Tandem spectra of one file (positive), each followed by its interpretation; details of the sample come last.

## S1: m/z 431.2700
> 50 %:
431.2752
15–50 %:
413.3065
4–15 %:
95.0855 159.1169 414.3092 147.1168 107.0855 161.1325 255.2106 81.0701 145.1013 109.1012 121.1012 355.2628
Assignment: By mass alone: 161.1325 C12H17+, 159.1169 C12H15+, 147.1168 C11H15+, 145.1013 C11H13+, 121.1012 C9H13+, 109.1012 C8H13+, 107.0855 C8H11+, 95.0855 C7H11+, 81.0701 C6H9+. Observed at 245 s.

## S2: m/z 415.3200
> 50 %:
375.2144 109.1012 [C8H13+] 272.1854 397.3118 [C27H41O2+ (H2O lost)] 415.3240 [C27H43O3+ precursor] 95.0856 [C7H11+]
15–50 %:
373.1988 81.0700 [C6H9+] 107.0855 [C8H11+] 379.3011 [C27H39O+ (2 H2O lost)] 121.1012 [C9H13+] 159.1169 [C12H15+] 145.1014 [C11H13+] 147.1169 [C11H15+]
Assignment: Composition C27H43O3+; not identified further. Class: Steroids and steroid derivatives. Estimated probability 1.00. Observed at 248 s.

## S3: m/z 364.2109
> 50 %:
327.2315 345.2425 159.1169 [C12H15+] 253.1949 [C19H25+]
15–50 %:
271.2052 [C19H27O+ (CH3NO4 lost)] 283.1688 [C19H23O2+ (CH7NO3 lost)] 328.2348 105.0699 [C8H9+] 133.1011 [C10H13+] 346.2456 121.1011 [C9H13+] 147.1168 [C11H15+] 161.1326 [C12H17+] 145.1012 [C11H13+]
Assignment: Ion C20H30NO5+, likely [M+NH4]+ of C20H26O5; structure open. Estimated probability 0.92. Observed at 241 s.

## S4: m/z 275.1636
> 50 %:
275.1637 [C17H23O3+ precursor]
15–50 %:
147.0804 [C10H11O+] 229.1586 [C16H21O+ (CH2O2 lost)] 107.0491 [C7H7O+]
4–15 %:
173.0961 [C12H13O+] 133.0647 [C9H9O+] 159.0804 [C11H11O+] 109.1011 [C8H13+] 230.1620 97.0648 [C6H9O+] 121.0648 [C8H9O+] 148.0837
≤ 4 %:
109.0648 [C7H9O+] 95.0855 [C7H11+]
Assignment: Tentatively Podocarpic acid, CC1(C(=O)O)CCCC2(C)c3cc(O)ccc3CCC12 (C17H22O3, [M+H]+). Class: Prenol lipids. Estimated probability 0.62. Observed at 239 s.
Ranked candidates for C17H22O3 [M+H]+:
Podocarpic acid, CC1(C(=O)O)CCCC2(C)c3cc(O)ccc3CCC12 (0.62)
13-Hydroxy-8,11,13-podocarpatrien-18-oic acid, CC1(C(=O)O)CCCC2(C)c3ccc(O)cc3CCC12 (0.09)
CC12CCC(=O)C=C1CCC1C2=CCCC1(C)C(=O)O (0.07)
other (0.22)

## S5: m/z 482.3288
> 50 %:
75.0266 [C3H7S+]
15–50 %:
92.0529 [C3H10NS+]
4–15 %:
446.3086 [C27H44NO2S+ (2 H2O lost)] 428.2979 [C27H42NOS+ (3 H2O lost)] 337.2517 [C24H33O+] 429.3010 [C24H45O4S+ (C3H3N lost)] 464.3192 [C27H46NO3S+ (H2O lost)] 159.1169 [C12H15+]
≤ 4 %:
447.3088 95.0855 161.1325 81.0700 411.2880 174.0948
Assignment: Tentatively CSCCNC(=O)CCC(C)C1CCC2C3C(O)C(O)C4CC(O)CCC4(C)C3CCC12C (C27H47NO4S, [M+H]+). Class: Steroids and steroid derivatives. Estimated probability 0.57. Observed at 244 s.
Ranked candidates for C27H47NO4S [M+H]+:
CSCCNC(=O)CCC(C)C1CCC2C3C(O)C(O)C4CC(O)CCC4(C)C3CCC12C (0.57)
CSCCNC(=O)CCC(C)C1CCC2C3C(O)CC4CC(O)CCC4(C)C3CC(O)C12C (0.17)
other (0.26)

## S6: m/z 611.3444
> 50 %:
168.1019 [C9H14NO2+] 293.1854 [C16H25N2O3+]
15–50 %:
150.0914 [C9H12NO+] 275.1751 [C16H23N2O2+]
4–15 %:
108.0807 [C7H10N+] 180.1018 [C10H14NO2+] 294.1884 169.1054 126.0912 [C7H12NO+]
≤ 4 %:
194.0809 233.1646 151.0950 303.1689 276.1787
Assignment: Tentative composition C33H47N4O7+. Class: Tetrapyrroles and derivatives. Estimated probability 0.85. Observed at 235 s.

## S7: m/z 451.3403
> 50 %:
352.2457 409.2348 341.2472
15–50 %:
109.1012 [C8H13+] 323.2365 81.0701 [C6H9+] 410.2380 107.0854 [C8H11+] 95.0855 [C7H11+] 359.2580 397.3114 [C27H41O2+ (3 H2O lost)] 379.3000 [C27H39O+ (H8O4 lost)] 121.1012 [C9H13+] 147.1167 [C11H15+]
Assignment: Ion C27H47O5+, likely [M+H]+ of C27H46O5; structure open. Estimated probability 0.76. Observed at 249 s.

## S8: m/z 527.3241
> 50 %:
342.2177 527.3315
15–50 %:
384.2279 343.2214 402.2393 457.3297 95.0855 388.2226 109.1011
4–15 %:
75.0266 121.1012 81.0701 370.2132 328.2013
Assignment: By mass alone: 121.1012 C9H13+, 109.1011 C8H13+, 95.0855 C7H11+, 81.0701 C6H9+. Observed at 244 s.

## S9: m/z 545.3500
> 50 %:
545.3488 [C32H49O7+ precursor]
4–15 %:
527.3390 [C32H47O6+ (H2O lost)] 140.0681 81.0701 [C6H9+] 95.0855 [C7H11+] 180.1022 109.1009 [C8H13+] 509.3217
≤ 4 %:
528.3389 107.0857 [C8H11+] 93.0698 [C7H9+] 133.1012 [C10H13+] 121.1012 [C9H13+] 447.3464 [C28H47O4+ (C4H2O3 lost)]
Assignment: Tentative composition C32H49O7+. This scan alone may not settle the call. Estimated probability 0.75. Observed at 249 s.

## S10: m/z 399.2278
> 50 %:
168.1019 [C9H14NO2+] 274.1434 [C16H20NO3+]
15–50 %:
293.1854 [C16H25N2O3+] 107.0491 [C7H7O+] 275.1750 [C16H23N2O2+] 150.0914 [C9H12NO+] 399.2274 [C23H31N2O4+ precursor]
4–15 %:
108.0807 [C7H10N+] 214.1226 [C14H16NO+] 275.1464 169.1054 126.0913 [C7H12NO+] 294.1887 339.2072 [C21H27N2O2+ (C2H4O2 lost)]
Assignment: Ion C23H31N2O4+, likely [M+H]+ of C23H30N2O4; structure open. Estimated probability 0.83. Observed at 237 s.

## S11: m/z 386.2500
> 50 %:
271.2054 [C19H27O+] 327.2317
15–50 %:
287.2001 [C19H27O2+ (CH9NO4 lost)] 159.1169 [C12H15+] 351.2189 [C20H31O5+ (H2O + NH3 lost)] 369.2426 269.1898 [C19H25O+] 253.1952 [C19H25+] 345.2421 145.1011 [C11H13+] 121.1012 [C9H13+] 95.0856 [C7H11+] 299.2357 107.0856 [C8H11+]
Assignment: Tentative composition C20H36NO6+. Another ion of the same compound would help confirm this. Estimated probability 0.64. Observed at 243 s.

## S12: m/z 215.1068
> 50 %:
105.0699 [C8H9+] 137.0596 [C8H9O2+ (C6H6 lost)]
15–50 %:
215.1069 [C14H15O2+ precursor]
4–15 %:
106.0732 138.0630 123.0440 [C7H7O2+ (C7H8 lost)]
≤ 4 %:
91.0542 109.0648 181.0880
Assignment: Tentatively Dihydropinosylvin, Oc1cc(O)cc(CCc2ccccc2)c1 or a related isomer (C14H14O2, [M+H]+). Class: Stilbenes. Estimated probability 0.51. Observed at 240 s.
Ranked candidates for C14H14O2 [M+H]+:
Phenylethyl resorcinol, CC(c1ccccc1)c1ccc(O)cc1O (0.30)
Dihydropinosylvin, Oc1cc(O)cc(CCc2ccccc2)c1 (0.15)
2-(1-phenylethyl)benzene-1,3-diol, CC(c1ccccc1)c1c(O)cccc1O (0.05)
other (0.50)

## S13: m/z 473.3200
> 50 %:
473.3242 [C27H46NaO5+ precursor] 431.2769 [C24H40NaO5+ (C3H6 lost)]
15–50 %:
432.2794 121.1012 [C9H13+]
4–15 %:
109.1012 [C8H13+] 95.0855 [C7H11+] 81.0700 [C6H9+] 149.0961 [C10H13O+] 107.0855 [C8H11+] 135.1168 [C10H15+] 147.1170 [C11H15+] 119.0855 [C9H11+] 145.1012 [C11H13+] 159.1169 [C12H15+]
Assignment: Ion C27H46NaO5+, likely [M+Na]+ of C27H46O5; structure open. Estimated probability 0.74. Observed at 245 s.
Ranked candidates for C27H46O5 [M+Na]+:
CC(C)OC(=O)CCC(C)C1CCC2C3C(O)C(O)C4CC(O)CCC4(C)C3CCC12C (0.14)
CCCOC(=O)CCC(C)C1CCC2C3C(O)CC4CC(O)CCC4(C)C3CC(O)C12C (0.03)
other (0.83)

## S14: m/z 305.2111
> 50 %:
180.1019
15–50 %:
133.1011 [C10H13+] 135.1168 [C10H15+] 81.0701 [C6H9+] 149.1326 [C11H17+] 305.2110 [C19H29O3+ precursor] 223.1332 [C13H19O3+ (C6H10 lost)] 145.1012 [C11H13+] 224.1237 95.0855 [C7H11+] 233.1297 121.1012 [C9H13+] 215.1197 107.0855 [C8H11+]
Assignment: Composition C19H29O3+; not identified further. Estimated probability 0.98. Observed at 237 s.

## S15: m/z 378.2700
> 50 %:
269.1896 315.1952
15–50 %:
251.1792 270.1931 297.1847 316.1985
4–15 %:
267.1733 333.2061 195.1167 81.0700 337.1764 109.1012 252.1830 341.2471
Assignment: By mass alone: 109.1012 C8H13+, 81.0700 C6H9+. Observed at 238 s.

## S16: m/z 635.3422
> 50 %:
202.0838 315.1670
15–50 %:
327.1673 148.0732 [C7H11NNaO+] 313.1516 617.3320 [C33H46N4NaO6+ (H2O lost)]
4–15 %:
480.2459 190.0840 [C9H13NNaO2+] 140.0682 [C5H11NNaO2+] 180.1022 [C10H14NO2+] 316.1703 492.2456 203.0870 618.3314
Assignment: Tentative composition C33H48N4NaO7+. Estimated probability 0.69. Observed at 244 s.

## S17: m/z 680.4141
> 50 %:
315.1952 [C20H27O3+] 269.1896 [C19H25O+]
15–50 %:
331.1900 [C20H27O4+] 316.1985 251.1793 [C19H23+]
4–15 %:
270.1930 332.2225 [C20H30NO3+] 297.1842 [C20H25O2+] 313.1790 [C20H25O3+] 332.1920 329.2475 [C22H33O2+]
≤ 4 %:
252.1824 255.2108 81.0701
Assignment: Tentative composition C40H58NO8+. Estimated probability 0.56. Observed at 240 s.

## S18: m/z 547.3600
> 50 %:
547.3645 [C30H52NaO7+ precursor]
15–50 %:
140.0681 529.3543 [C30H50NaO6+ (H2O lost)]
4–15 %:
511.3428 530.3581
≤ 4 %:
95.0856 [C7H11+] 109.1013 [C8H13+] 81.0701 [C6H9+] 363.2508 355.2465 528.3318 507.2101 107.0854 [C8H11+] 379.2440 [C20H36NaO5+]
Assignment: Ion C30H52NaO7+, likely [M+Na]+ of C30H52O7; structure open. Estimated probability 0.85. Observed at 242 s.

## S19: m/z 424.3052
> 50 %:
353.2476 [C24H33O2+ (H9NO3 lost)] 371.2583 [C24H35O3+ (2 H2O + NH3 lost)]
15–50 %:
335.2367 [C24H31O+ (H11NO4 lost)] 354.2512 389.2693 [C24H37O4+ (H2O + NH3 lost)] 372.2625
4–15 %:
95.0855 [C7H11+] 159.1168 [C12H15+] 325.2520 [C23H33O+ (CH9NO4 lost)] 424.3064 [C24H42NO5+ precursor] 336.2407 107.0854 [C8H11+] 81.0701 [C6H9+] 317.2262
Assignment: Likely 3-Dehydrocholic acid, CC(CCC(=O)O)C1CCC2C3C(O)CC4CC(=O)CCC4(C)C3CC(O)C12C or a close isomer (C24H38O5, [M+NH4]+). Class: Steroids and steroid derivatives. Estimated probability 0.85. Observed at 241 s.
Ranked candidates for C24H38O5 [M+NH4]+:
3-Dehydrocholic acid, CC(CCC(=O)O)C1CCC2C3C(O)CC4CC(=O)CCC4(C)C3CC(O)C12C (0.38)
other (0.62)

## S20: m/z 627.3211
> 50 %:
150.0914 [C9H12NO+] 275.1750 [C16H23N2O2+]
15–50 %:
180.1017 [C10H14NO2+] 293.1853 [C16H25N2O3+] 126.0911 [C7H12NO+] 210.0578 [C10H12NO2S+] 335.1428 166.0689 [C9H12NS+] 168.0481 [C8H10NOS+] 168.1015 [C9H14NO2+] 166.0859 [C9H12NO2+] 184.0962 [C9H14NO3+]
4–15 %:
108.0810 [C7H10N+] 276.1783
Assignment: Ion C33H47N4O6S+, likely [M+H]+ of C33H46N4O6S; structure open. Estimated probability 0.77. Observed at 242 s.

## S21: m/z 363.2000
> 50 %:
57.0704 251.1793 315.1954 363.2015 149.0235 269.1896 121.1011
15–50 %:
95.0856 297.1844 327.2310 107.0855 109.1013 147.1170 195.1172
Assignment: Neutral losses: CH4S to 315.1954. By mass alone: 147.1170 C11H15+, 121.1011 C9H13+, 109.1013 C8H13+, 107.0855 C8H11+, 95.0856 C7H11+, 57.0704 C4H9+. Observed at 247 s.

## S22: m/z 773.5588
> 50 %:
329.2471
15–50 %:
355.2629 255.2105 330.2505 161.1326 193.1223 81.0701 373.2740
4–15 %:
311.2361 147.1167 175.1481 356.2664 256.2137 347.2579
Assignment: By mass alone: 161.1326 C12H17+, 147.1167 C11H15+, 81.0701 C6H9+. Observed at 238 s.

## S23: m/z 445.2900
> 50 %:
75.0266 95.0855 [C7H11+]
15–50 %:
109.1012 [C8H13+] 159.1170 [C12H15+] 81.0700 [C6H9+] 427.2788 [C25H40NaO4+ (H2O lost)] 107.0855 [C8H11+] 145.1011 [C11H13+] 147.1168 [C11H15+] 161.1327 [C12H17+] 409.2685 93.0699 [C7H9+] 92.0530 135.1168 [C10H15+]
Assignment: Tentative composition C25H42NaO5+. Possibly formed in the source. Estimated probability 0.74. Observed at 247 s.

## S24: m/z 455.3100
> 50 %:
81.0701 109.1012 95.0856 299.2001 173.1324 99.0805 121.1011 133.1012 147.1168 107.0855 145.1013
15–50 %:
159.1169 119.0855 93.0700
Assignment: By mass alone: 173.1324 C13H17+, 159.1169 C12H15+, 147.1168 C11H15+, 145.1013 C11H13+, 133.1012 C10H13+, 121.1011 C9H13+, 119.0855 C9H11+, 109.1012 C8H13+, 107.0855 C8H11+, 95.0856 C7H11+, 93.0700 C7H9+, 81.0701 C6H9+. Observed at 242 s.

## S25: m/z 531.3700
> 50 %:
531.3677 [C32H51O6+ precursor]
4–15 %:
363.2509 [C22H35O4+] 345.2399 [C22H33O3+] 122.0270
≤ 4 %:
107.0856 [C8H11+] 81.0701 [C6H9+] 95.0857 [C7H11+] 513.3566 [C32H49O5+ (H2O lost)] 463.2402 109.1015 [C8H13+] 133.1011 [C10H13+] 140.0688 361.2372 [C22H33O4+] 121.1018 [C9H13+]
Assignment: Tentative composition C32H51O6+. This scan alone may not settle the call. Estimated probability 0.71. Observed at 242 s.

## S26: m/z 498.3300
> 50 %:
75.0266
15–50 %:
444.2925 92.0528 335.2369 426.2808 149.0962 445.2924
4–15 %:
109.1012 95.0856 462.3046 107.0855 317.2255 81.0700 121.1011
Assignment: By mass alone: 121.1011 C9H13+, 109.1012 C8H13+, 107.0855 C8H11+, 95.0856 C7H11+, 81.0700 C6H9+. Observed at 238 s.

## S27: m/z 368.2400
> 50 %:
287.2001 [C19H27O2+ (CH7NO3 lost)] 333.2052 [C20H29O4+ (H2O + NH3 lost)] 269.1895 [C19H25O+ (CH9NO4 lost)]
15–50 %:
211.1480 315.1952 [C20H27O3+ (2 H2O + NH3 lost)] 145.1012 [C11H13+] 305.2101 [C19H29O3+ (CH5NO2 lost)] 199.1481 [C15H19+] 95.0855 [C7H11+] 288.2032 241.1951 [C18H25+] 109.1012 [C8H13+] 217.1587 [C15H21O+] 153.0909 [C9H13O2+]
Assignment: Ion C20H34NO5+, likely [M+NH4]+ of C20H30O5; structure open. Estimated probability 0.76. Observed at 242 s.

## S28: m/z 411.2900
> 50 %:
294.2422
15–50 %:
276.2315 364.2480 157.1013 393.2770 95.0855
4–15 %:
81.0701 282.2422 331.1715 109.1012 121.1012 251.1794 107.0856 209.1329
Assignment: Composition C27H39O3+; not identified further. Much of the strong signal is not assigned to this ion. Observed at 248 s.

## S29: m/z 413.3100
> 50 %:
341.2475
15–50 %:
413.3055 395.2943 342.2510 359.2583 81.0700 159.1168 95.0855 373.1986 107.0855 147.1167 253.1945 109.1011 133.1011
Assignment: By mass alone: 159.1168 C12H15+, 147.1167 C11H15+, 133.1011 C10H13+, 109.1011 C8H13+, 107.0855 C8H11+, 95.0855 C7H11+, 81.0700 C6H9+. Observed at 237 s.

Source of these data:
Sample origin: Rattus norvegicus
Instrument: Q Exactive
Material: feces
Project: ONR RatStudy
Tags: Sleep Deprivation
